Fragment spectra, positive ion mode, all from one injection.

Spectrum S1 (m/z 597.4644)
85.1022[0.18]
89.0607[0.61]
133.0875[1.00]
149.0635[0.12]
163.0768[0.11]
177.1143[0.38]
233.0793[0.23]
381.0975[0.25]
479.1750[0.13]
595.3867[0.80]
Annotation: Small ions: 89.0607 C4H9O2+, 85.1022 C6H13+. Commonly read as 89.0607 (polyethylene glycol unit), though other structures fit. Retention 7.2 min.

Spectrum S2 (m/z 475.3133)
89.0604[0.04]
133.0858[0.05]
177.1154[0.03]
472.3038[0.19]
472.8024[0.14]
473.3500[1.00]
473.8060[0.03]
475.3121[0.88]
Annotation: Tentative composition C27H43N2O5+. The call may need more than this one scan. Retention 7.2 min.

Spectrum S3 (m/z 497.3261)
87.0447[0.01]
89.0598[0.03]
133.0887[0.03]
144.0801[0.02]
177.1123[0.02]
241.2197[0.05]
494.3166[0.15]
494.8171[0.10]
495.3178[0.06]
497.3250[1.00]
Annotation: Small ions: 89.0598 C4H9O2+, 87.0447 C4H7O2+. Commonly read as 89.0598 (polyethylene glycol unit), though other structures fit. Retention 7.2 min.

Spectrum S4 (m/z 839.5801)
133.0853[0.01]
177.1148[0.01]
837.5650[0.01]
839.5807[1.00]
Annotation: Tentative composition C41H84NaO15+. This scan alone may not settle the call. Retention 7.3 min.

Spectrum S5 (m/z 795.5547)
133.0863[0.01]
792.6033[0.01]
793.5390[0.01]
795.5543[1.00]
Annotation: Tentative composition C39H80NaO14+. This ion alone may not settle the call. Retention 7.2 min.

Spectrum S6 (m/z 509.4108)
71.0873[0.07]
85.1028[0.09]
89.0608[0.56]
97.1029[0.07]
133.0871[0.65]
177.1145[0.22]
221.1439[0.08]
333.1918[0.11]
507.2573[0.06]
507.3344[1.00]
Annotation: Tentative composition C27H57O8+. Confidence 0.52. Retention 7.3 min.
Fragment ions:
97.1029 C7H13+
85.1028 C6H13+
71.0873 C5H11+
Ranked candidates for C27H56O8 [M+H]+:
CCCCCCCCCCCCCOCCOCCOCCOCCOCCOCCOCCO: 21%
CC(C)CCCCCCCCCCOCCOCCOCCOCCOCCOCCOCCO: 4%
something else: 75%

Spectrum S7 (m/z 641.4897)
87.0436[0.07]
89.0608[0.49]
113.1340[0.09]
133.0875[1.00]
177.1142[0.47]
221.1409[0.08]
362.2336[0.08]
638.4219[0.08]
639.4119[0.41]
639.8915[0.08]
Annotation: C33H69O11+; most likely C33H68O11 as [M+H]+. No structure assigned. Class: Organooxygen compounds. This scan alone may not settle the call. Confidence 0.79. Retention 7.3 min.
Fragment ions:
221.1409 C10H21O5+
177.1142 C8H17O4+
133.0875 C6H13O3+
113.1340 C8H17+
89.0608 C4H9O2+
87.0436 C4H7O2+
Ranked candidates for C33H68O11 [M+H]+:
C13-Alcohol-10-ethoxylate, CCCCCCCCCCCCCOCCOCCOCCOCCOCCOCCOCCOCCOCCOCCO: 24%
something else: 76%

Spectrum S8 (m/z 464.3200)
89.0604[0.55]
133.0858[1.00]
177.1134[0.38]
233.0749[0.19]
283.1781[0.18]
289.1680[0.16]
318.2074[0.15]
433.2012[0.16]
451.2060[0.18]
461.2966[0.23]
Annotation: Small ions: 89.0604 C4H9O2+. Commonly read as 89.0604 (polyethylene glycol unit), though other structures fit. Retention 7.2 min.

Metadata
Species: Homo sapiens
Instrument: maXis
Preparation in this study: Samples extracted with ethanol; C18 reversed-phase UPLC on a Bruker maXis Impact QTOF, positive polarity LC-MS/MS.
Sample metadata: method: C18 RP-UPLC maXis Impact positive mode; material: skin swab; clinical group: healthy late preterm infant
